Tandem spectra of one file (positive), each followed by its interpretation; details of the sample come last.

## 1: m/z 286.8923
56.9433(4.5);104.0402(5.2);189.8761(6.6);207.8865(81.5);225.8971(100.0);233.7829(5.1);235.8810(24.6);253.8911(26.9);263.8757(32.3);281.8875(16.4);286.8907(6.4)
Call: Likely inorganic or metal-containing ion. Confidence 0.80. Eluted at 15.3 min.

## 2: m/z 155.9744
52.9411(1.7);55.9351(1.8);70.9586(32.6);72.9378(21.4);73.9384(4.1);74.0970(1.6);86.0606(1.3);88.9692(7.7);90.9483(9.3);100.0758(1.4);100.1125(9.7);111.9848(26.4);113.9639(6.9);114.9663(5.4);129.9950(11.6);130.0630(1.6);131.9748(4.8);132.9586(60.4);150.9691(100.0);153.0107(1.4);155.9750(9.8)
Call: Likely inorganic or metal-containing ion. Confidence 0.80. Eluted at 15.7 min.

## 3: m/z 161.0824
54.0346(13.2) "C3H4N+";66.0345(5.9) "C4H4N+ loss of C4H5N3";67.0299(10.2) "C3H3N2+ loss of C5H6N2";68.0502(50.6) "C4H6N+ loss of C4H3N3";69.0456(11.9) "C3H5N2+ loss of C5H4N2";79.0297(17.4) "C4H3N2+ loss of C4H6N2";92.0500(12.5) "C6H6N+ loss of C2H3N3";93.0453(68.0) "C5H5N2+ loss of C3H4N2";95.0611(25.5) "C5H7N2+ loss of C3H2N2";96.0450(23.6);105.0704(5.6);107.0610(7.9) "C6H7N2+ loss of C2H2N2";108.0564(9.6) "C5H6N3+ loss of C3H3N";111.0557(6.9);119.0611(17.6) "C7H7N2+ loss of CH2N2";119.0860(9.9);120.0561(82.4) "C6H6N3+ loss of C2H3N";121.0639(26.4) "C6H7N3+•";133.0651(100.0);134.0717(23.0) "C7H8N3+ loss of HCN";136.0513(9.5);161.0825(98.6) "C8H9N4+ precursor"
Call: Composition C8H9N4+; not identified further. Confidence 1.00. Eluted at 16.8 min.

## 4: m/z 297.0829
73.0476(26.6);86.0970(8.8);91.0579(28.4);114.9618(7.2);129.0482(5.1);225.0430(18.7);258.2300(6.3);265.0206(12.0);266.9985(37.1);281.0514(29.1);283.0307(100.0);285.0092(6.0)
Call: Likely iron adduct ion: FeC10H25O4S+. Confidence 0.68. Eluted at 16.8 min.

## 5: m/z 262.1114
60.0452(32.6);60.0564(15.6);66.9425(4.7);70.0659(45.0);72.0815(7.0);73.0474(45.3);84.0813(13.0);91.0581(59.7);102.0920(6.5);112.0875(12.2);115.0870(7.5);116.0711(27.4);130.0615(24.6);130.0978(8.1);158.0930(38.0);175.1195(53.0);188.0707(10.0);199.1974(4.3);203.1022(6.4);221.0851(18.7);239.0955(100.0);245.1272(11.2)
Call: Fragments with one fitting formula: 116.0711 C5H10NO2+, 102.0920 C5H12NO+, 84.0813 C5H10N+, 72.0815 C4H10N+, 70.0659 C4H8N+. Often a marker: 70.0659 (proline immonium); isomers are possible. Eluted at 16.8 min.

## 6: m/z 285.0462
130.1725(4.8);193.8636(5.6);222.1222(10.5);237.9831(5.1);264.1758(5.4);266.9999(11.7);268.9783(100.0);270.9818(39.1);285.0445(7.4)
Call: Likely inorganic or metal-containing ion. Confidence 0.80. Eluted at 17.3 min.

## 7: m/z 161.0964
68.0501(11.9);75.0268(4.4);82.1030(3.0);88.0223(7.8);91.0547(4.0) "C7H7+ loss of C4H6O";93.0372(10.2);93.0451(16.1);95.0608(6.3);96.0446(4.8);105.0704(8.4) "C8H9+ loss of C3H4O";111.0556(3.5);116.0713(5.5);119.0615(6.8);119.0857(8.0) "C9H11+ loss of C2H2O";120.0560(28.7);121.0640(7.6);133.0651(100.0) "C9H9O+ loss of C2H4";133.1013(9.2) "C10H13+ loss of CO";161.0965(65.0) "C11H13O+ precursor"
Call: Composition C11H13O+; not identified further. This scan alone may not settle the call. Confidence 0.98. Eluted at 17.4 min.

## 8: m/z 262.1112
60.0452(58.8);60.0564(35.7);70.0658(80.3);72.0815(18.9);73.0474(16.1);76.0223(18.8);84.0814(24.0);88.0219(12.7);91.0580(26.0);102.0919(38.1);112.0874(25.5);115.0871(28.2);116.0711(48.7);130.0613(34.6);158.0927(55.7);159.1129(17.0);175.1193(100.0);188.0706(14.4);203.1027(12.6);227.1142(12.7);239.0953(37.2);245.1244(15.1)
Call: Fragments with one fitting formula: 116.0711 C5H10NO2+, 102.0919 C5H12NO+, 84.0814 C5H10N+, 72.0815 C4H10N+, 70.0658 C4H8N+, 60.0452 C2H6NO+. Often a marker: 84.0814 (lysine or pipecolate immonium), 70.0658 (proline immonium); isomers are possible. Eluted at 17.4 min.

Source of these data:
Acquired on: Q Exactive HF
Material: rivulariapeptolide 1155
Dose: 100 ug/mL
Run type: standard
Study: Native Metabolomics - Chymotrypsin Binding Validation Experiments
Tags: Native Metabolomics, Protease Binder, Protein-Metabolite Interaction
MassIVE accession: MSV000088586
